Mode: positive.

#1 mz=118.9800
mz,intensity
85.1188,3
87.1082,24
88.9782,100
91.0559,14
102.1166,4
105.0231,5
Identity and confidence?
Reads as inorganic or metal-containing ion. A better scan would help confirm this. It comes off at 12.0 min.

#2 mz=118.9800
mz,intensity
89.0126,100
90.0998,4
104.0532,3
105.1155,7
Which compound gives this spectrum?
Reads as inorganic or metal-containing ion. A better scan would help confirm this. It comes off at 12.7 min.

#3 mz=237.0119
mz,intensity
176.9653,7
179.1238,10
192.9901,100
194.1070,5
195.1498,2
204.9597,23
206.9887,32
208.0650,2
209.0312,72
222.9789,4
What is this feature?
Reads as inorganic or metal-containing ion. A better scan would help confirm this. It comes off at 12.7 min.

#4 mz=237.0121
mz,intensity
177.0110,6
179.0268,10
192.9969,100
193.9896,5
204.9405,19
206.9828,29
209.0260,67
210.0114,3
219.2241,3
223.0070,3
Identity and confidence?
Reads as inorganic or metal-containing ion. A better scan would help confirm this. It comes off at 12.7 min.

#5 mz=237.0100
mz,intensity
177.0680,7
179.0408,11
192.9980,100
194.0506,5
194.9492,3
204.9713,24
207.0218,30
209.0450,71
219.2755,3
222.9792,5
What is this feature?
Reads as inorganic or metal-containing ion. A better scan would help confirm this. It comes off at 12.6 min.

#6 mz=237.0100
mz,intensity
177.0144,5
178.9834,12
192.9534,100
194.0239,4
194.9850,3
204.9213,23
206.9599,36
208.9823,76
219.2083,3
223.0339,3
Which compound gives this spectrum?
Reads as inorganic or metal-containing ion. A better scan would help confirm this. It comes off at 12.6 min.

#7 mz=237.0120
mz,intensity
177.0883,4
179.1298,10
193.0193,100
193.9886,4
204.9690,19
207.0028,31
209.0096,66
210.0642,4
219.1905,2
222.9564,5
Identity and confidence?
Reads as inorganic or metal-containing ion. A better scan would help confirm this. It comes off at 12.5 min.

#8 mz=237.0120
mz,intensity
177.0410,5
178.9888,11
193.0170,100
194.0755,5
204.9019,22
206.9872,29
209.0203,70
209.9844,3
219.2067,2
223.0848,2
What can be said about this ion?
Best ion formula, uncertain: C7H4F3N2O4+. Some main peaks are unassigned, so the spectrum may be mixed. It comes off at 12.5 min.

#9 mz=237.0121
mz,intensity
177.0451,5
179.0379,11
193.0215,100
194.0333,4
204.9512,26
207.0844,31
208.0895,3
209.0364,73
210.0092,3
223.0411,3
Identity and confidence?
Reads as inorganic or metal-containing ion. A better scan would help confirm this. It comes off at 12.7 min.

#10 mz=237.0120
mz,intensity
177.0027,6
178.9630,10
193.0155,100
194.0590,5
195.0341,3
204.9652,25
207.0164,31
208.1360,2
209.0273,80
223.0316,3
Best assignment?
Reads as inorganic or metal-containing ion. A better scan would help confirm this. It comes off at 12.8 min.

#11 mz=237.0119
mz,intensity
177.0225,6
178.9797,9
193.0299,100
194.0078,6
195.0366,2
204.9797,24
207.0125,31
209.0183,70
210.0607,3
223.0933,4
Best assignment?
Reads as inorganic or metal-containing ion. A better scan would help confirm this. It comes off at 12.6 min.

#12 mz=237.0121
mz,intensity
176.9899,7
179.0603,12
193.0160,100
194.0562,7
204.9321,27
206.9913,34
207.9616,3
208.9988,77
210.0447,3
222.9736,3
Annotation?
Reads as inorganic or metal-containing ion. A better scan would help confirm this. It comes off at 12.7 min.

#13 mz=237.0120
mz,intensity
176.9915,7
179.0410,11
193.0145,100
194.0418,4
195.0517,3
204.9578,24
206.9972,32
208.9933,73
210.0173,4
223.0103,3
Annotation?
Reads as inorganic or metal-containing ion. A better scan would help confirm this. It comes off at 12.5 min.

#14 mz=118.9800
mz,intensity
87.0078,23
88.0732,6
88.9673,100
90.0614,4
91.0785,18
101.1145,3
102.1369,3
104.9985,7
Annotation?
Reads as inorganic or metal-containing ion. A better scan would help confirm this. It comes off at 12.5 min.

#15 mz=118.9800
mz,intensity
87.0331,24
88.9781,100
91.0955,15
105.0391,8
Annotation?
Reads as inorganic or metal-containing ion. A better scan would help confirm this. It comes off at 12.6 min.

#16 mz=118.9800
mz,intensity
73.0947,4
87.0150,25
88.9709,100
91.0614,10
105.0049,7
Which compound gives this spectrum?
Reads as inorganic or metal-containing ion. It comes off at 12.6 min.

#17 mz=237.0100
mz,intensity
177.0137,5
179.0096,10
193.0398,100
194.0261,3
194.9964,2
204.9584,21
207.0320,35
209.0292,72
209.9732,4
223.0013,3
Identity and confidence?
Reads as inorganic or metal-containing ion. A better scan would help confirm this. It comes off at 12.5 min.

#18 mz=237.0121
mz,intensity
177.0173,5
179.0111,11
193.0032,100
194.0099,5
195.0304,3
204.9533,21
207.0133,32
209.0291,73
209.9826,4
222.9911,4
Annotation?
Reads as inorganic or metal-containing ion. A better scan would help confirm this. It comes off at 12.6 min.

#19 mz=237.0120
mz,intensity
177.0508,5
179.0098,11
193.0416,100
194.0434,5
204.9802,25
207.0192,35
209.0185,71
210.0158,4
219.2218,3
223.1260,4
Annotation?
Reads as inorganic or metal-containing ion. A better scan would help confirm this. It comes off at 12.5 min.

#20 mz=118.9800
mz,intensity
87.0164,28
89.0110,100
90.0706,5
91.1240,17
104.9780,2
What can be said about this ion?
Reads as inorganic or metal-containing ion. A better scan would help confirm this. It comes off at 12.6 min.

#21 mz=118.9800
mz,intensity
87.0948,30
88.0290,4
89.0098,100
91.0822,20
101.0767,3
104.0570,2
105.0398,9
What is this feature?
Reads as inorganic or metal-containing ion. A better scan would help confirm this. It comes off at 12.6 min.

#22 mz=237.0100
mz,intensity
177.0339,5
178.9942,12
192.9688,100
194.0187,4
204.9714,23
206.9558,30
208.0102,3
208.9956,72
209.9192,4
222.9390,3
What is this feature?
Reads as inorganic or metal-containing ion. A better scan would help confirm this. It comes off at 12.6 min.

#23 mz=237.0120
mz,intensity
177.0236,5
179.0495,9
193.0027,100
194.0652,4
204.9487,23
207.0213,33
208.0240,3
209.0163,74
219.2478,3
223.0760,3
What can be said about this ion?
Reads as inorganic or metal-containing ion. A better scan would help confirm this. It comes off at 12.8 min.

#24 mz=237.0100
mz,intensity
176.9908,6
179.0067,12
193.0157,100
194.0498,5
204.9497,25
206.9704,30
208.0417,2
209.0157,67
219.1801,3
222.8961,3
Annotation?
Reads as inorganic or metal-containing ion. A better scan would help confirm this. It comes off at 12.5 min.

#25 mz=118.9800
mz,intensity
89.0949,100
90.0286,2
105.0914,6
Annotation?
Reads as inorganic or metal-containing ion. A better scan would help confirm this. It comes off at 12.7 min.

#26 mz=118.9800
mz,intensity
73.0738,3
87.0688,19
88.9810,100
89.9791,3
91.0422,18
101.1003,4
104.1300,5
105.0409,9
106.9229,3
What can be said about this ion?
Reads as inorganic or metal-containing ion. A better scan would help confirm this. It comes off at 12.6 min.

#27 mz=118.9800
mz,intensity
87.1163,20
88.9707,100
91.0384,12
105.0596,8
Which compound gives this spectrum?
Reads as inorganic or metal-containing ion. A better scan would help confirm this. It comes off at 12.7 min.

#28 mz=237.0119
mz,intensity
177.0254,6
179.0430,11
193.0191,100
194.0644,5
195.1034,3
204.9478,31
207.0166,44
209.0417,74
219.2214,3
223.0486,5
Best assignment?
Reads as inorganic or metal-containing ion. A better scan would help confirm this. It comes off at 12.1 min.

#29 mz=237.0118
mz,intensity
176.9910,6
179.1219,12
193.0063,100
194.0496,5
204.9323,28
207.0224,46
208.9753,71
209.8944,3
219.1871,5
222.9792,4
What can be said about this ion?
Reads as inorganic or metal-containing ion. A better scan would help confirm this. It comes off at 12.1 min.

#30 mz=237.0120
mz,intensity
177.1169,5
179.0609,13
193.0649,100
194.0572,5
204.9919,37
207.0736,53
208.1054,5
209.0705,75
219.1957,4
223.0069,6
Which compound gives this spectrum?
Reads as inorganic or metal-containing ion. A better scan would help confirm this. It comes off at 12.1 min.

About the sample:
Source: Homo sapiens
Acquired on: LTQ Orbitrap Velos (Thermo Scientific)
Preparation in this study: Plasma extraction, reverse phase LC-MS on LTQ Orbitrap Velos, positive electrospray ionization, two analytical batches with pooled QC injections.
Material: maternal plasma
Project: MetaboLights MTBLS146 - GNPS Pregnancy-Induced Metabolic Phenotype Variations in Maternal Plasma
